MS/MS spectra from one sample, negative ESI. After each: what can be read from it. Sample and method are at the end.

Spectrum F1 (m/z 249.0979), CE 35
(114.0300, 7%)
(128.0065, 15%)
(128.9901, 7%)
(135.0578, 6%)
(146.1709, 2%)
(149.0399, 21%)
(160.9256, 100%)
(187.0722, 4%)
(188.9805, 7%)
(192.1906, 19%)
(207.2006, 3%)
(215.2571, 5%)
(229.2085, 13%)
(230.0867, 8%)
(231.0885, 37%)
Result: Tentative composition C10H17O7-. Some main peaks are unassigned, so the spectrum may be mixed. Retention 29.1 min.

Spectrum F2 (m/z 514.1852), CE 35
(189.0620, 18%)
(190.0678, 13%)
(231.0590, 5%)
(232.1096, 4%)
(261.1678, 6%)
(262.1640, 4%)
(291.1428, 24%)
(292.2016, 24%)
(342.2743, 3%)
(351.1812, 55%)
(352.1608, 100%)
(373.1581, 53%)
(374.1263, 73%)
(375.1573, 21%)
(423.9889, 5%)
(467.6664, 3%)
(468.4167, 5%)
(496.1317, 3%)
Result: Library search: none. Tentative formulas, best first: C22H32N3O9S- (score 0.14, explains 83%). Retention 29.4 min.

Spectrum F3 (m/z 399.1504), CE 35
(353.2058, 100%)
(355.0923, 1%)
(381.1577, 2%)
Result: The ion is C15H27O12-. This scan alone may not settle the call. Some main peaks are unassigned, so the spectrum may be mixed. Retention 29.4 min.

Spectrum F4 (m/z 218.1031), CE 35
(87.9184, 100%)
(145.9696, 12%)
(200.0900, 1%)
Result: Tentative composition C9H16NO5-. Some main peaks are unassigned, so the spectrum may be mixed. The spectrum may be mixed. Retention 29.5 min.

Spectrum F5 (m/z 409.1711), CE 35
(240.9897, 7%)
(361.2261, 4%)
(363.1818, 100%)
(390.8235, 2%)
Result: Tentative composition C17H29O11-. This scan alone may not settle the call. Some main peaks are unassigned, so the spectrum may be mixed. Retention 29.5 min.

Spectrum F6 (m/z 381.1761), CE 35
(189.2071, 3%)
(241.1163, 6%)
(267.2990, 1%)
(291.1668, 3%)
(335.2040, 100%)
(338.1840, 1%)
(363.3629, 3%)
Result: Tentative composition C16H29O10-. Another ion of the same compound would help confirm this. Some main peaks are unassigned, so the spectrum may be mixed. Retention 29.5 min.

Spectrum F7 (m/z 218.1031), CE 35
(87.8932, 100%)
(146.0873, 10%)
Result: Tentative composition C9H16NO5-. This scan alone may not settle the call. Some main peaks are unassigned, so the spectrum may be mixed. Retention 29.5 min.

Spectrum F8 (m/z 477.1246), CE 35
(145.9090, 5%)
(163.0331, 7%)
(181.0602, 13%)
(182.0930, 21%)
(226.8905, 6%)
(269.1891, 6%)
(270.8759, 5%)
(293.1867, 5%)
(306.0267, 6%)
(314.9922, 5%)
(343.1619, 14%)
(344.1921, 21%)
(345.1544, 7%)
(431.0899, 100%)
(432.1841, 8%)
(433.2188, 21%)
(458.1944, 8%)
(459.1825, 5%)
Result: Tentative composition C19H25O14-. This scan alone may not settle the call. Some main peaks are unassigned, so the spectrum may be mixed. Retention 29.6 min.

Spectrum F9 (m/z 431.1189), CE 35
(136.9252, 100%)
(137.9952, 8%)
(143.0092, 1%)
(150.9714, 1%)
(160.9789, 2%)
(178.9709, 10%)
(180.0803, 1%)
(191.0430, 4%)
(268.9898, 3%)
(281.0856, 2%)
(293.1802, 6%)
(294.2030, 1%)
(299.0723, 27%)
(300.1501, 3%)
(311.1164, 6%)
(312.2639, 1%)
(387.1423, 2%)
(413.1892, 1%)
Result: Tentative composition C18H23O12-. Another ion of the same compound would help confirm this. Some main peaks are unassigned, so the spectrum may be mixed. Retention 29.7 min.

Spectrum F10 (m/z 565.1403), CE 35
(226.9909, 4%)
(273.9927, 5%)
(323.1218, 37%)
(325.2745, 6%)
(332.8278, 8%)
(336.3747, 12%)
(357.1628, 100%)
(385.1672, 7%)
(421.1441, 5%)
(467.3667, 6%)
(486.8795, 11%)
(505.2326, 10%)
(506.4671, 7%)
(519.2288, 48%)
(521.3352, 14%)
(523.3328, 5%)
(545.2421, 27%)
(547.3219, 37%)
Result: Tentative composition C22H29O17-. This scan alone may not settle the call. Some main peaks are unassigned, so the spectrum may be mixed. Retention 29.7 min.

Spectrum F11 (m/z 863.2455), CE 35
(430.0443, 2%)
(431.1847, 100%) C27H27O5-
(845.2042, 2%)
Result: Tentative composition C36H47O24-. Retention 29.8 min.

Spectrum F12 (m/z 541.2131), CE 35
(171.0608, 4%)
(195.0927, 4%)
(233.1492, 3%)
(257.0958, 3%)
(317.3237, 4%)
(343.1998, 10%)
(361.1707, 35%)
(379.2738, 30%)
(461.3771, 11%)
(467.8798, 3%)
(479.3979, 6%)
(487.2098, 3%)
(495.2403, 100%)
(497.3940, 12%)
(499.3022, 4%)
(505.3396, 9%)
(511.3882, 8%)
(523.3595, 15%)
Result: Tentative composition C22H37O15-. This scan alone may not settle the call. Some main peaks are unassigned, so the spectrum may be mixed. Retention 29.9 min.

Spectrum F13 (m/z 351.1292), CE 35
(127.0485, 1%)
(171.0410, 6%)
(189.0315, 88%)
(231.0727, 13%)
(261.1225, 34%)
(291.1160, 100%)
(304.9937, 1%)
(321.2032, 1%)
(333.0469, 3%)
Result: Tentative composition C14H23O10-. This scan alone may not settle the call. Some main peaks are unassigned, so the spectrum may be mixed. Retention 29.9 min.

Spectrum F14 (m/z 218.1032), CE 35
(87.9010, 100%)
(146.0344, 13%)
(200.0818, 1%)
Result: Tentative composition C9H16NO5-. Some main peaks are unassigned, so the spectrum may be mixed. Retention 30.1 min.

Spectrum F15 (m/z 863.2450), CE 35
(431.1809, 100%) C34H23-
(432.2294, 13%) C28H32O4-•
(845.3795, 1%)
(846.3304, 2%)
Result: Tentative composition C36H47O24-. Retention 30.1 min.

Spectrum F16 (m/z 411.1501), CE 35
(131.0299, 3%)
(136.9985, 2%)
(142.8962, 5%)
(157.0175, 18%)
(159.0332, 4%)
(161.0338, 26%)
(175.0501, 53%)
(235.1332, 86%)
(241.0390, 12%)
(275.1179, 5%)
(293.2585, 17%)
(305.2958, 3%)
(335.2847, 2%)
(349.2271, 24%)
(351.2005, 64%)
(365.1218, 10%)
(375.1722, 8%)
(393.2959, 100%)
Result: Tentative composition C16H27O12-. This scan alone may not settle the call. Some main peaks are unassigned, so the spectrum may be mixed. Retention 30.5 min.

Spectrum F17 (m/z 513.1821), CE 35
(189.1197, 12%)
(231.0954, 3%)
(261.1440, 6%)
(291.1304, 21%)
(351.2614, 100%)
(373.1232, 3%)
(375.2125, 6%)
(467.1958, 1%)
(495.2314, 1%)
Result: The ion is C20H33O15-. This scan alone may not settle the call. Some main peaks are unassigned, so the spectrum may be mixed. Retention 30.5 min.

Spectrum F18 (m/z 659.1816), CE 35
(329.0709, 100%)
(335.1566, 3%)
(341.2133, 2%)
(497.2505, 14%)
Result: Tentative composition C28H35O18-. This scan alone may not settle the call. Retention 30.6 min.

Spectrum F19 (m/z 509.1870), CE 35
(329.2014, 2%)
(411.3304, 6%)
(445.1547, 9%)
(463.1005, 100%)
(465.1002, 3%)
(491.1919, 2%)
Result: Tentative composition C21H33O14-. This scan alone may not settle the call. Some main peaks are unassigned, so the spectrum may be mixed. Retention 30.8 min.

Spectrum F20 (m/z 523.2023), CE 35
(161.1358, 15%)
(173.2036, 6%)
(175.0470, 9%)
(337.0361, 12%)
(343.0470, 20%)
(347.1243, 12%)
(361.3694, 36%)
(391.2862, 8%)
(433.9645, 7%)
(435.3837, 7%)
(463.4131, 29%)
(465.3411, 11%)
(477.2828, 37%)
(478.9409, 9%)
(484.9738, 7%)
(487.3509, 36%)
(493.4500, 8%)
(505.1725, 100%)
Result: Tentative composition C22H35O14-. Another ion of the same compound would help confirm this. Some main peaks are unassigned, so the spectrum may be mixed. Retention 30.8 min.

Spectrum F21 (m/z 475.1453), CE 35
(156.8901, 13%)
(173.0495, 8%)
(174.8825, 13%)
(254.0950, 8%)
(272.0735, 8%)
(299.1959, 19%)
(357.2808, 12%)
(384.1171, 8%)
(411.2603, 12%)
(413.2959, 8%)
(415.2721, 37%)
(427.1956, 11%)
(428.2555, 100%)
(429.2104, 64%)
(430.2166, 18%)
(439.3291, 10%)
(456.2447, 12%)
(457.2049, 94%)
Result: Tentative composition C20H27O13-. This scan alone may not settle the call. Some main peaks are unassigned, so the spectrum may be mixed. Retention 30.8 min.

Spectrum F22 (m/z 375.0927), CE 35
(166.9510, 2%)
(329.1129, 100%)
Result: Tentative composition C15H19O11-. This scan alone may not settle the call. Some main peaks are unassigned, so the spectrum may be mixed. Retention 31.0 min.

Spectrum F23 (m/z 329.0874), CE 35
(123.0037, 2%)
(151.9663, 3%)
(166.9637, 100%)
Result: Tentative composition C14H17O9-. Another ion of the same compound would help confirm this. Some main peaks are unassigned, so the spectrum may be mixed. Retention 31.0 min.

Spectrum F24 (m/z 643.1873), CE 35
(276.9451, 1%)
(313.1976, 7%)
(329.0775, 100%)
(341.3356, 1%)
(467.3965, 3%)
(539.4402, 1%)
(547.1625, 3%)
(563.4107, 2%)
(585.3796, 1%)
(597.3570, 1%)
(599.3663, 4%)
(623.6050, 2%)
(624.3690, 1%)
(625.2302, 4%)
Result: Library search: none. Tentative formulas, best first: C32H37O10P2- (score 0.31, explains 53%). Retention 31.0 min.

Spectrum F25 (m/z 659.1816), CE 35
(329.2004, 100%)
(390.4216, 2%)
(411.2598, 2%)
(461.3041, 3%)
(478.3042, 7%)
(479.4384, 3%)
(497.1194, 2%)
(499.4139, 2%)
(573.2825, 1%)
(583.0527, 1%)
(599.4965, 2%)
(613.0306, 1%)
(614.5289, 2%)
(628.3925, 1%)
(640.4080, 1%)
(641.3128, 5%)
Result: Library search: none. Tentative formulas, best first: C22H36N4O17P- (score 0.22, explains 39%). Retention 31.1 min.

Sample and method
Listed for the study as a whole: Petroselinum crispum, blank sample
Acquired on: LTQ-FT (Thermo Fisher Scientific)
Sample: tissue: root; organism: Petroselinum crispum; cultivar: Paramount
Data set: LC-MS analysis of parsley
Accession: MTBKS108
